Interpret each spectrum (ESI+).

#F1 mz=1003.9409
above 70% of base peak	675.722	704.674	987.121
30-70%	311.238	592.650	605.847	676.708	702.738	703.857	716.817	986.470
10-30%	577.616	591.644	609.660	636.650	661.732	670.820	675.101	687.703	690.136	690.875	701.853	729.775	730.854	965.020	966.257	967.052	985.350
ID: Best ion formula, uncertain: C64H124NO6+. What was isolated is the M+1 isotope of that ion. Elutes at 4404 s.

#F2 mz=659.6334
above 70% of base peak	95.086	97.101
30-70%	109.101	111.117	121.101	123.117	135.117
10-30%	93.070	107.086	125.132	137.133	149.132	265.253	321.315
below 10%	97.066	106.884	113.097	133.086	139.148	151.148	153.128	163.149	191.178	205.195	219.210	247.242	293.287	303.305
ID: Ranked ion formulas (unconfirmed): C44H83O3+ (100% of fragment height). If C44H83O3+: main product ions: 321.315 C22H41O+, 265.253 C18H33O+, 247.242 C18H31+, 163.149 C12H19+, 151.148 C11H19+, 149.132 C11H17+, 137.133 C10H17+, 135.117 C10H15+, 125.132 C9H17+, 123.117 C9H15+, 121.101 C9H13+, 111.117 C8H15+, 109.101 C8H13+, 107.086 C8H11+, 97.101 C7H13+, 95.086 C7H11+, 93.070 C7H9+. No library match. Elutes at 4410 s.

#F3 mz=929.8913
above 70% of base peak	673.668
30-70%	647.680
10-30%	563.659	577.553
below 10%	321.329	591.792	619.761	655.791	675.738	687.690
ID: Best ion formula, uncertain: C61H117O5+. A better scan would help confirm this. Elutes at 4416 s.

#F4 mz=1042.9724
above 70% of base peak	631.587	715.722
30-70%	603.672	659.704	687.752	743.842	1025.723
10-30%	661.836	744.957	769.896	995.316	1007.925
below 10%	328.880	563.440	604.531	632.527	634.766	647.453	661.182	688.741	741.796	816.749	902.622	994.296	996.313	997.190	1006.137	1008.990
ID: Best ion formula, uncertain: C67H128NO6+. Elutes at 4419 s.

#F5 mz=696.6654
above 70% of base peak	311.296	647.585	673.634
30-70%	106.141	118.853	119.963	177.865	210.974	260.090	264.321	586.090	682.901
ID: Best ion formula, uncertain: C47H86NO2+. A better scan would help confirm this. Elutes at 4419 s.

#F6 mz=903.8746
above 70% of base peak	257.247 [C16H33O2+]
30-70%	97.101 [C7H13+]
10-30%	95.086 [C7H11+]	111.117 [C8H15+]	603.538	604.537
below 10%	103.075 [C5H11O2+]	109.101 [C8H13+]	123.117 [C9H15+]	125.132 [C9H17+]	132.885	174.967	184.073	239.235	265.253 [C18H33O+]	282.880	313.278	341.339	458.527	551.501	647.642
ID: Best ion formula, uncertain: C59H115O5+. Elutes at 4422 s.

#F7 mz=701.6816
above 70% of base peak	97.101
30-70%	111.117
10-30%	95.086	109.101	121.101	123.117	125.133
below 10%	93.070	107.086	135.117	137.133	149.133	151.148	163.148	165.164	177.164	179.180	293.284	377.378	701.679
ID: Ranked ion formulas (unconfirmed): C47H89O3+ (100% of fragment height). If right, neutral C47H88O3, [M+H]+. If C47H89O3+: fragment formulas: 149.133 C11H17+, 137.133 C10H17+, 135.117 C10H15+, 125.133 C9H17+, 123.117 C9H15+, 121.101 C9H13+, 111.117 C8H15+, 109.101 C8H13+, 97.101 C7H13+, 95.086 C7H11+. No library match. Elutes at 4448 s.

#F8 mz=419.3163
above 70% of base peak	149.023 [C8H5O3+]
10-30%	135.080 [C9H11O+]	360.840
below 10%	95.086 [C7H11+]	97.101 [C7H13+]	109.102 [C8H13+]	112.854	123.081	123.117 [C9H15+]	137.100	166.028	217.105	268.087	351.413	369.230	370.762	385.150	401.314
ID: C26H43O4+; most likely C26H42O4 as [M+H]+. No structure assigned. Class: Benzene and substituted derivatives. Elutes at 4450 s.
Ranked candidates for C26H42O4 [M+H]+: Diisononyl phthalate, CC(C)CCCCCCOC(=O)c1ccccc1C(=O)OCCCCCCC(C)C (30%) | 2-(16-methylheptadecoxycarbonyl)benzoic acid, CC(C)CCCCCCCCCCCCCCCOC(=O)c1ccccc1C(=O)O (5%) | Octyl decyl phthalate, CCCCCCCCCCOC(=O)c1ccccc1C(=O)OCCCCCCCC (3%) | something else (62%)

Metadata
Organism or sample type: Homo sapiens
Instrument: LTQ Orbitrap Velos
This injection: time: 36 h; method: lipidomics LC-MS/MS, positive mode, C18 column, LTQ Orbitrap Velos; strain: Calu-3; extract: MPLEx chloroform/methanol, organic phase (lipids); material: cultured lung cells, lipid extract; treatment: mock infection
Title: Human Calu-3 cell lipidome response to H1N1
